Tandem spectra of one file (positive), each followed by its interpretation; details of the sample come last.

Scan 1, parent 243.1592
1. 102.0550	100
2. 137.1323	48 "C10H17+"
3. 81.0700	28 "C6H9+"
4. 95.0855	28 "C7H11+"
5. 226.1801	26
6. 123.0805	24 "C8H11O+"
7. 107.0856	13 "C8H11+"
8. 109.0648	12 "C7H9O+"
9. 207.1386	9 "C13H19O2+ (loss of 2 H2O)"
10. 181.0496	8
Assignment: Ion C13H23O4+, likely [M+H]+ of C13H22O4; structure open. Confidence 0.79. Retention time: 173 s.

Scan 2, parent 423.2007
1. 167.0704	100 "C9H11O3+"
2. 423.1951	21
3. 193.0862	18 "C11H13O3+"
4. 163.0755	13 "C10H11O2+"
5. 161.0598	8 "C10H9O2+"
6. 107.0493	7 "C7H7O+"
7. 131.0492	7 "C9H7O+"
8. 133.0649	6 "C9H9O+"
9. 181.0859	5 "C10H13O3+"
10. 233.1179	3
Assignment: Tentatively 5,5'-Dimethoxysecoisolariciresinol, COc1cc(CC(CO)C(CO)Cc2cc(OC)c(O)c(OC)c2)cc(OC)c1O (C22H30O8, [M+H]+). Class: Dibenzylbutane lignans. Confidence 0.56. Retention time: 180 s.
Possible structures for C22H30O8 [M+H]+ (probability): 5,5'-Dimethoxysecoisolariciresinol, COc1cc(CC(CO)C(CO)Cc2cc(OC)c(O)c(OC)c2)cc(OC)c1O (0.56); COc1cc(CC(O)C(O)CC(O)CCc2cc(OC)c(O)c(OC)c2)ccc1O (0.04); something else (0.40)

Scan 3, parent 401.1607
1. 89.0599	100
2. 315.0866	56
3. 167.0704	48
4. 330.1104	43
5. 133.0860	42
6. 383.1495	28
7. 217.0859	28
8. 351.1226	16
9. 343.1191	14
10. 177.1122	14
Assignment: Reads as calcium adduct ion (CaC16H29N2O7+). Confidence 0.58. Retention time: 188 s.

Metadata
Organism listed for the study: Homo sapiens
MS platform: Q Exactive
Extract: ethanol
Setting: house
Material: surface swab
Project: Homechem LCMS data
Keywords: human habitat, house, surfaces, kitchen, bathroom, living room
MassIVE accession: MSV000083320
